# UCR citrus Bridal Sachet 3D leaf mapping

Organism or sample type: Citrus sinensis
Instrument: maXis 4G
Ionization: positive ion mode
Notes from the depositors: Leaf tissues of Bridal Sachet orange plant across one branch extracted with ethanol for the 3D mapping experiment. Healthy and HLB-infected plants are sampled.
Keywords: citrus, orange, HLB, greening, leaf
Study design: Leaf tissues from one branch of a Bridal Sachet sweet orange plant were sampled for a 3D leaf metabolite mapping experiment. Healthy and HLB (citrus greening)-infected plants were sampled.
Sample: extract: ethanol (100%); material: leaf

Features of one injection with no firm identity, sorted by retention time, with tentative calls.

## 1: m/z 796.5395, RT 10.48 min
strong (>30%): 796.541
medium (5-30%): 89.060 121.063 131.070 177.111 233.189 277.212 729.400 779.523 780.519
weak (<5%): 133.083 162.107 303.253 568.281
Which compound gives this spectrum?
Tentative composition C40H78NO14+. A better scan would help confirm this.
Peaks:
  m/z 89.060 C4H9O2+
  m/z 121.063 C8H9O+
  m/z 131.070 C6H11O3+
  m/z 177.111 C8H17O4+
  m/z 303.253 C17H35O4+
  m/z 796.541 C40H78NO14+ precursor
Possible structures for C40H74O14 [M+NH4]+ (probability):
  Triton X-100.13, CC(C)(C)CC(C)(C)c1ccc(OCCOCCOCCOCCOCCOCCOCCOCCOCCOCCOCCOCCOCCO)cc1: 0.11
  CCCCCCCCc1ccc(OCCOCCOCCOCCOCCOCCOCCOCCOCCOCCOCCOCCOCCO)cc1: 0.08
  other: 0.81

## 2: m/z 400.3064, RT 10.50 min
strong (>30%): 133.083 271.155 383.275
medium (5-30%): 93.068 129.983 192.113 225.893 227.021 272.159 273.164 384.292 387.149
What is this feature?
[M+NH4]+ of C22H38O5; best candidate, uncertain: Triton X-45(n=4), CC(C)(C)CC(C)(C)c1ccc(OCCOCCOCCOCCO)cc1.
Peaks:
  m/z 93.068 C7H9+
  m/z 271.155 C14H23O5+ loss of C8H19N
  m/z 383.275 C22H39O5+ loss of NH3
Possible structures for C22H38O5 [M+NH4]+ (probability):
  Triton X-45(n=4), CC(C)(C)CC(C)(C)c1ccc(OCCOCCOCCOCCO)cc1: 0.52
  other: 0.48

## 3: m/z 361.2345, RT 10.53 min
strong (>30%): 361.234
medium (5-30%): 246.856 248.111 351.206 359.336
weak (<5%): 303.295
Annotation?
Tentative composition C22H33O4+. A better scan would help confirm this.

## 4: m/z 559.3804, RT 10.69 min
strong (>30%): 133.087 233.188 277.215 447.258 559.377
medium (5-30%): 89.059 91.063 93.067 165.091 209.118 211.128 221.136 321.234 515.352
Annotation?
Tentative composition C30H55O9+. This ion alone may not settle the call.
Peaks:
  m/z 89.059 C4H9O2+
  m/z 133.087 C6H13O3+
  m/z 165.091 C10H13O2+
  m/z 209.118 C12H17O3+
  m/z 221.136 C10H21O5+
  m/z 277.215 C18H29O2+
  m/z 447.258 C22H39O9+ loss of C8H16
  m/z 515.352 C28H51O8+ loss of C2H4O
  m/z 559.377 C30H55O9+ precursor

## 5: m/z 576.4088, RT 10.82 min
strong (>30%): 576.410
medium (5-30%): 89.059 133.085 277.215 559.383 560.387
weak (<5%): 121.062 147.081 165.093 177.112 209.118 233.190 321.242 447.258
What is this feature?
Likely Anapoe-X-114, CC(C)(C)CC(C)(C)c1ccc(OCCOCCOCCOCCOCCOCCOCCOCCO)cc1 (C30H54O9, [M+NH4]+). Class: Benzene and substituted derivatives.
Peaks:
  m/z 89.059 C4H9O2+ from *CCOCCO
  m/z 133.085 C6H13O3+ from *CCOCCOCCO
  m/z 147.081 C10H11O+
  m/z 177.112 C8H17O4+ from *CCOCCOCCOCCO
  m/z 209.118 C12H17O3+
  m/z 277.215 C18H29O2+ from *CCOCCOc1ccc(C(C)(C)CC(C)(C)C)cc1
  m/z 447.258 C22H39O9+ from *c1ccc(OCCOCCOCCOCCOCCOCCOCCOCCO)cc1
  m/z 559.383 C30H55O9+ loss of NH3
  m/z 576.410 C30H58NO9+ precursor
Possible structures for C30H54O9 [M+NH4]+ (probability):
  Anapoe-X-114, CC(C)(C)CC(C)(C)c1ccc(OCCOCCOCCOCCOCCOCCOCCOCCO)cc1: 0.74
  CCCCCCCCc1ccc(OCCOCCOCCOCCOCCOCCOCCOCCO)cc1: 0.04
  other: 0.22

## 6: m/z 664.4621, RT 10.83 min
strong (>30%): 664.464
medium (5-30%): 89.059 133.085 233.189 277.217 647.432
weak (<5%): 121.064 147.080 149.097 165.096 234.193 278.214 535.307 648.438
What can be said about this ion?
[M+NH4]+ of C34H62O11; best candidate, uncertain: Oxtoxynol-10, CC(C)(C)CC(C)(C)c1ccc(OCCOCCOCCOCCOCCOCCOCCOCCOCCOCCO)cc1. Class: Benzene and substituted derivatives.
Peaks:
  m/z 89.059 C4H9O2+
  m/z 121.064 C8H9O+
  m/z 133.085 C6H13O3+
  m/z 147.080 C10H11O+
  m/z 277.217 C18H29O2+
  m/z 535.307 C26H47O11+ loss of C8H19N
  m/z 647.432 C34H63O11+ loss of NH3
  m/z 664.464 C34H66NO11+ precursor
Possible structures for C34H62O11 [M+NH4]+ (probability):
  Oxtoxynol-10, CC(C)(C)CC(C)(C)c1ccc(OCCOCCOCCOCCOCCOCCOCCOCCOCCOCCO)cc1: 0.57
  CCCCCCCCc1ccc(OCCOCCOCCOCCOCCOCCOCCOCCOCCOCCO)cc1: 0.10
  CCCCCC(C)(C)c1ccc(OCCOCCOCCOCCOCCOCCOCCOCCOCCOCCO)cc1: 0.04
  other: 0.29

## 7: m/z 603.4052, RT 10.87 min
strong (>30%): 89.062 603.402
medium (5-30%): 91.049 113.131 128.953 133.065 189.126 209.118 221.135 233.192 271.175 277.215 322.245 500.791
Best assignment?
Tentative composition C32H59O10+. This ion alone may not settle the call.

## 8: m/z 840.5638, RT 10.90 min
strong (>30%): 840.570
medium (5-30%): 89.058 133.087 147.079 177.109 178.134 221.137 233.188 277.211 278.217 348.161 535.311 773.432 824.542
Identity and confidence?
Tentative composition C42H82NO15+. A better scan would help confirm this.
Peaks:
  m/z 89.058 C4H9O2+
  m/z 133.087 C6H13O3+
  m/z 147.079 C10H11O+
  m/z 221.137 C10H21O5+
  m/z 535.311 C26H47O11+
  m/z 840.570 C42H82NO15+ precursor
Possible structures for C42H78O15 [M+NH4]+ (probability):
  CCCCCCCCc1ccc(OCCOCCOCCOCCOCCOCCOCCOCCOCCOCCOCCOCCOCCOCCO)cc1: 0.10
  Triton X-100.14, CC(C)(C)CC(C)(C)c1ccc(OCCOCCOCCOCCOCCOCCOCCOCCOCCOCCOCCOCCOCCOCCO)cc1: 0.05
  other: 0.85

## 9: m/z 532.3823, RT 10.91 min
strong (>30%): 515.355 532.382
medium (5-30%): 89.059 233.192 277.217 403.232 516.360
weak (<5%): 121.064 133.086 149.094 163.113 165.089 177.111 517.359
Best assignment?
Likely CC(C)(C)CC(C)(C)c1ccc(OCCOCCOCCOCCOCCOCCOCCO)cc1 (C28H50O8, [M+NH4]+). Class: Benzene and substituted derivatives.
Peaks:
  m/z 121.064 C8H9O+
  m/z 149.094 C10H13O+
  m/z 165.089 C10H13O2+
  m/z 277.217 C18H29O2+ from *CCOCCOc1ccc(C(C)(C)CC(C)(C)C)cc1
  m/z 403.232 C20H35O8+ from *c1ccc(OCCOCCOCCOCCOCCOCCOCCO)cc1
  m/z 515.355 C28H51O8+ loss of NH3
  m/z 532.382 C28H54NO8+ precursor
Possible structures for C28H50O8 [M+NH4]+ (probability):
  CC(C)(C)CC(C)(C)c1ccc(OCCOCCOCCOCCOCCOCCOCCO)cc1: 0.75
  CCCCCC(C)(C)c1ccc(OCCOCCOCCOCCOCCOCCOCCO)cc1: 0.04
  other: 0.21

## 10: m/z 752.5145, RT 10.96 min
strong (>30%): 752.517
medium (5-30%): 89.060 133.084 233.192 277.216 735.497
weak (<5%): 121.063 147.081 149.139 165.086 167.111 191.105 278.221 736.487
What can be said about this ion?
Tentative composition C38H74NO13+.
Peaks:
  m/z 89.060 C4H9O2+
  m/z 133.084 C6H13O3+
  m/z 147.081 C10H11O+
  m/z 191.105 C12H15O2+
  m/z 277.216 C18H29O2+
  m/z 736.487 C37H70NO13+ loss of CH4
  m/z 752.517 C38H74NO13+ precursor

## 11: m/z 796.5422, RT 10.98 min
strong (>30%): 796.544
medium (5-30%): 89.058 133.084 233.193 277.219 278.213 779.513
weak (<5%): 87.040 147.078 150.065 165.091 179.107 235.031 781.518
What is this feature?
Tentative composition C40H78NO14+. A better scan would help confirm this.
Peaks:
  m/z 89.058 C4H9O2+
  m/z 165.091 C10H13O2+
  m/z 179.107 C11H15O2+
  m/z 278.213 C17H28NO2+
  m/z 779.513 C40H75O14+ loss of NH3
  m/z 796.544 C40H78NO14+ precursor
Possible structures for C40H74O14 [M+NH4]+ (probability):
  Triton X-100.13, CC(C)(C)CC(C)(C)c1ccc(OCCOCCOCCOCCOCCOCCOCCOCCOCCOCCOCCOCCOCCO)cc1: 0.10
  CCCCCCCCc1ccc(OCCOCCOCCOCCOCCOCCOCCOCCOCCOCCOCCOCCOCCO)cc1: 0.07
  other: 0.83

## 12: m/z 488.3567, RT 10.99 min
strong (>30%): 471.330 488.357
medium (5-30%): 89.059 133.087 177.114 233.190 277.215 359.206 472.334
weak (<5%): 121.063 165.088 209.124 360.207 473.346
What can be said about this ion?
Likely CC(C)(C)CC(C)(C)c1ccc(OCCOCCOCCOCCOCCOCCO)cc1 (C26H46O7, [M+NH4]+). Class: Benzene and substituted derivatives.
Peaks:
  m/z 359.206 C18H31O7+ from *c1ccc(OCCOCCOCCOCCOCCOCCO)cc1
  m/z 471.330 C26H47O7+ loss of NH3
  m/z 488.357 C26H50NO7+ precursor
Possible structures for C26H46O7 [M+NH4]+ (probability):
  CC(C)(C)CC(C)(C)c1ccc(OCCOCCOCCOCCOCCOCCO)cc1: 0.75
  other: 0.25

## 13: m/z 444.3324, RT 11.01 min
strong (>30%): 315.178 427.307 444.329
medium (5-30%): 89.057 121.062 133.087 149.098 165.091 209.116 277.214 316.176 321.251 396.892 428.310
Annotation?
Likely CC(C)(C)CC(C)(C)c1ccc(OCCOCCOCCOCCOCCO)cc1 (C24H42O6, [M+NH4]+). Class: Benzene and substituted derivatives.
Peaks:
  m/z 165.091 C10H13O2+
  m/z 209.116 C12H17O3+
  m/z 315.178 C16H27O6+ from *c1ccc(OCCOCCOCCOCCOCCO)cc1
  m/z 316.176 C15H26NO6+ loss of C9H20
  m/z 427.307 C24H43O6+ loss of NH3
  m/z 444.329 C24H46NO6+ precursor
Possible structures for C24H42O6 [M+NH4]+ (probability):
  CC(C)(C)CC(C)(C)c1ccc(OCCOCCOCCOCCOCCO)cc1: 0.71
  CCCCCC(C)(C)c1ccc(OCCOCCOCCOCCOCCO)cc1: 0.05
  other: 0.24

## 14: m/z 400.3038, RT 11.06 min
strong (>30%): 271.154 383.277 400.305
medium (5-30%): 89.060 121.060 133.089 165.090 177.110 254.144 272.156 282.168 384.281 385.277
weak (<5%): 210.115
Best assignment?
[M+NH4]+ of C22H38O5; best candidate, uncertain: Triton X-45(n=4), CC(C)(C)CC(C)(C)c1ccc(OCCOCCOCCOCCO)cc1. Class: Benzene and substituted derivatives. A better scan would help confirm this.
Peaks:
  m/z 165.090 C10H13O2+
  m/z 271.154 C14H23O5+ loss of C8H19N
  m/z 383.277 C22H39O5+ loss of NH3
  m/z 400.305 C22H42NO5+ precursor
Possible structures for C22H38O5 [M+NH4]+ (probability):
  Triton X-45(n=4), CC(C)(C)CC(C)(C)c1ccc(OCCOCCOCCOCCO)cc1: 0.52
  other: 0.48

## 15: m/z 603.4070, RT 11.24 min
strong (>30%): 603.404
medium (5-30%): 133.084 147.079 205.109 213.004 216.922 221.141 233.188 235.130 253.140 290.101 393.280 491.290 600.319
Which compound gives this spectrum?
Tentative composition C32H59O10+. A better scan would help confirm this.

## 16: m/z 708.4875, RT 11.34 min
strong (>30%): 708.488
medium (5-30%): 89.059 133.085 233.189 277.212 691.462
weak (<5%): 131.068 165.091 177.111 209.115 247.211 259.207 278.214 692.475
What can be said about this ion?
Tentative composition C36H70NO12+.
Peaks:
  m/z 89.059 C4H9O2+
  m/z 133.085 C6H13O3+
  m/z 165.091 C10H13O2+
  m/z 177.111 C8H17O4+
  m/z 209.115 C12H17O3+
  m/z 259.207 C18H27O+
  m/z 691.462 C36H67O12+ loss of NH3
  m/z 708.488 C36H70NO12+ precursor
Possible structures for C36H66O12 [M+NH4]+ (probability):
  Octoxynol-11, CC(C)(C)CC(C)(C)c1ccc(OCCOCCOCCOCCOCCOCCOCCOCCOCCOCCOCCO)cc1: 0.20
  CCCCCCCCc1ccc(OCCOCCOCCOCCOCCOCCOCCOCCOCCOCCOCCO)cc1: 0.05
  other: 0.75

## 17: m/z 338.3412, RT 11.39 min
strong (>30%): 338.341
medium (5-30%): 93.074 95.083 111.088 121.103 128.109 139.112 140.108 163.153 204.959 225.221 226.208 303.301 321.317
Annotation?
Ion formula C22H44NO+; adduct and structure open.

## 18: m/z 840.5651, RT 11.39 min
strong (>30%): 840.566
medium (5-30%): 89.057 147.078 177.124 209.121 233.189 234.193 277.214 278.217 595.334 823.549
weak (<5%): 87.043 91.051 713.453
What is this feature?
Ion formula C42H82NO15+; adduct and structure open. A better scan would help confirm this.

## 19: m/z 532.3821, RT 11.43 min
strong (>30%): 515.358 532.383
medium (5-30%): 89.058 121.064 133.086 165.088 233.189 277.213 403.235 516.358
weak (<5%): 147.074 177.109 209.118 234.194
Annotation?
Likely CC(C)(C)CC(C)(C)c1ccc(OCCOCCOCCOCCOCCOCCOCCO)cc1 (C28H50O8, [M+NH4]+). Class: Benzene and substituted derivatives.
Peaks:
  m/z 121.064 C8H9O+
  m/z 209.118 C12H17O3+
  m/z 277.213 C18H29O2+ from *CCOCCOc1ccc(C(C)(C)CC(C)(C)C)cc1
  m/z 403.235 C20H35O8+ from *c1ccc(OCCOCCOCCOCCOCCOCCOCCO)cc1
  m/z 515.358 C28H51O8+ loss of NH3
  m/z 532.383 C28H54NO8+ precursor
Possible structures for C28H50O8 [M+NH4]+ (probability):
  CC(C)(C)CC(C)(C)c1ccc(OCCOCCOCCOCCOCCOCCOCCO)cc1: 0.75
  CCCCCC(C)(C)c1ccc(OCCOCCOCCOCCOCCOCCOCCO)cc1: 0.04
  other: 0.21

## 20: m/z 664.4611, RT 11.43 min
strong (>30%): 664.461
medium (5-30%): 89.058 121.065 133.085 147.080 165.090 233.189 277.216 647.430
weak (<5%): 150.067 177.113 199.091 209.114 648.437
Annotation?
[M+NH4]+ of C34H62O11; best candidate, uncertain: Oxtoxynol-10, CC(C)(C)CC(C)(C)c1ccc(OCCOCCOCCOCCOCCOCCOCCOCCOCCOCCO)cc1. Class: Benzene and substituted derivatives.
Peaks:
  m/z 89.058 C4H9O2+
  m/z 121.065 C8H9O+
  m/z 133.085 C6H13O3+
  m/z 147.080 C10H11O+
  m/z 165.090 C10H13O2+
  m/z 177.113 C8H17O4+
  m/z 209.114 C12H17O3+
  m/z 277.216 C18H29O2+
  m/z 647.430 C34H63O11+ loss of NH3
  m/z 664.461 C34H66NO11+ precursor
Possible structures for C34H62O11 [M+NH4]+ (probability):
  Oxtoxynol-10, CC(C)(C)CC(C)(C)c1ccc(OCCOCCOCCOCCOCCOCCOCCOCCOCCOCCO)cc1: 0.57
  CCCCCCCCc1ccc(OCCOCCOCCOCCOCCOCCOCCOCCOCCOCCO)cc1: 0.10
  CCCCCC(C)(C)c1ccc(OCCOCCOCCOCCOCCOCCOCCOCCOCCOCCO)cc1: 0.04
  other: 0.29

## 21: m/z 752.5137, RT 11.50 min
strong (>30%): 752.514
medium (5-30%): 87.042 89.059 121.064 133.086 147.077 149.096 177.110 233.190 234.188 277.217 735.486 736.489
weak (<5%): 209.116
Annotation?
Tentative composition C38H74NO13+. A better scan would help confirm this.
Peaks:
  m/z 87.042 C4H7O2+
  m/z 89.059 C4H9O2+
  m/z 121.064 C8H9O+
  m/z 133.086 C6H13O3+
  m/z 149.096 C10H13O+
  m/z 177.110 C8H17O4+
  m/z 209.116 C12H17O3+
  m/z 277.217 C18H29O2+
  m/z 735.486 C38H71O13+ loss of NH3
  m/z 736.489 C37H70NO13+ loss of CH4
  m/z 752.514 C38H74NO13+ precursor

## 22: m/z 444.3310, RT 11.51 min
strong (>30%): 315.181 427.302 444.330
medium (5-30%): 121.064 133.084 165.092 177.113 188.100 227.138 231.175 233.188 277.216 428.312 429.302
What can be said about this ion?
Likely CC(C)(C)CC(C)(C)c1ccc(OCCOCCOCCOCCOCCO)cc1 (C24H42O6, [M+NH4]+). Class: Benzene and substituted derivatives.
Peaks:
  m/z 121.064 C8H9O+
  m/z 165.092 C10H13O2+
  m/z 231.175 C16H23O+
  m/z 315.181 C16H27O6+ from *c1ccc(OCCOCCOCCOCCOCCO)cc1
  m/z 427.302 C24H43O6+ loss of NH3
  m/z 444.330 C24H46NO6+ precursor
Possible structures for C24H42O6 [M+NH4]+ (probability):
  CC(C)(C)CC(C)(C)c1ccc(OCCOCCOCCOCCOCCO)cc1: 0.72
  CCCCCC(C)(C)c1ccc(OCCOCCOCCOCCOCCO)cc1: 0.05
  other: 0.23

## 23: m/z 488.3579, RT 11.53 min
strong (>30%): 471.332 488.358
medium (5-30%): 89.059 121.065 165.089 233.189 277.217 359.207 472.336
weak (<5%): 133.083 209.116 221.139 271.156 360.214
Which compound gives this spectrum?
Likely CC(C)(C)CC(C)(C)c1ccc(OCCOCCOCCOCCOCCOCCO)cc1 (C26H46O7, [M+NH4]+). Class: Benzene and substituted derivatives.
Peaks:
  m/z 121.065 C8H9O+
  m/z 165.089 C10H13O2+
  m/z 209.116 C12H17O3+
  m/z 359.207 C18H31O7+ from *c1ccc(OCCOCCOCCOCCOCCOCCO)cc1
  m/z 471.332 C26H47O7+ loss of NH3
  m/z 488.358 C26H50NO7+ precursor
Possible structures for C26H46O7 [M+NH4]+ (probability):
  CC(C)(C)CC(C)(C)c1ccc(OCCOCCOCCOCCOCCOCCO)cc1: 0.77
  other: 0.23

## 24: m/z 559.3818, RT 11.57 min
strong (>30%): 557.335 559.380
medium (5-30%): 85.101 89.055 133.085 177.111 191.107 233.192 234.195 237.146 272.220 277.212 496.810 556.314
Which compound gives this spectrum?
Tentative composition C30H55O9+. A better scan would help confirm this.

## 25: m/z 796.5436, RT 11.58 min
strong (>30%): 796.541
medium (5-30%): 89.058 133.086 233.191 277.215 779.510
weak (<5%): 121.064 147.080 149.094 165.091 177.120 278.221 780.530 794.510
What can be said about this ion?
Tentatively Triton X-100.13, CC(C)(C)CC(C)(C)c1ccc(OCCOCCOCCOCCOCCOCCOCCOCCOCCOCCOCCOCCOCCO)cc1 or a related isomer (C40H74O14, [M+NH4]+). A better scan would help confirm this.
Peaks:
  m/z 89.058 C4H9O2+
  m/z 121.064 C8H9O+
  m/z 133.086 C6H13O3+
  m/z 147.080 C10H11O+
  m/z 165.091 C10H13O2+
  m/z 277.215 C18H29O2+
  m/z 779.510 C40H75O14+ loss of NH3
  m/z 796.541 C40H78NO14+ precursor
Possible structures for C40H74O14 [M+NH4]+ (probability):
  Triton X-100.13, CC(C)(C)CC(C)(C)c1ccc(OCCOCCOCCOCCOCCOCCOCCOCCOCCOCCOCCOCCOCCO)cc1: 0.30
  CCCCCCCCc1ccc(OCCOCCOCCOCCOCCOCCOCCOCCOCCOCCOCCOCCOCCO)cc1: 0.12
  other: 0.58

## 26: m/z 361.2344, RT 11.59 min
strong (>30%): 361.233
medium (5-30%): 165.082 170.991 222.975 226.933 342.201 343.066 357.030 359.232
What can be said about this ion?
Tentative composition C22H33O4+. A better scan would help confirm this.

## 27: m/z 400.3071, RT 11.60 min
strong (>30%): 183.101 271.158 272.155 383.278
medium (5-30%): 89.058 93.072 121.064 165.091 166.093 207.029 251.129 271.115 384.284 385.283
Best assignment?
Tentative composition C22H42NO5+.
Peaks:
  m/z 121.064 C8H9O+
  m/z 165.091 C10H13O2+
  m/z 183.101 C10H15O3+
  m/z 383.278 C22H39O5+ loss of NH3

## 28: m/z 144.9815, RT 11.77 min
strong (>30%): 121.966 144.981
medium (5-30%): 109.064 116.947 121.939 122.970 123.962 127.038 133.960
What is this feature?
Likely inorganic or metal-containing ion.

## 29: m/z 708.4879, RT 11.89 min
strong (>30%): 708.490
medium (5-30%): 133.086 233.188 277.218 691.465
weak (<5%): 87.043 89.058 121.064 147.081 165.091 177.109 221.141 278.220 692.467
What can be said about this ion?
[M+NH4]+ of C36H66O12; best candidate, uncertain: Octoxynol-11, CC(C)(C)CC(C)(C)c1ccc(OCCOCCOCCOCCOCCOCCOCCOCCOCCOCCOCCO)cc1.
Peaks:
  m/z 87.043 C4H7O2+
  m/z 89.058 C4H9O2+
  m/z 121.064 C8H9O+
  m/z 133.086 C6H13O3+
  m/z 147.081 C10H11O+
  m/z 165.091 C10H13O2+
  m/z 691.465 C36H67O12+ loss of NH3
  m/z 708.490 C36H70NO12+ precursor
Possible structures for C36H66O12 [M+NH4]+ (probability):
  Octoxynol-11, CC(C)(C)CC(C)(C)c1ccc(OCCOCCOCCOCCOCCOCCOCCOCCOCCOCCOCCO)cc1: 0.51
  CCCCCCCCc1ccc(OCCOCCOCCOCCOCCOCCOCCOCCOCCOCCOCCO)cc1: 0.11
  other: 0.38
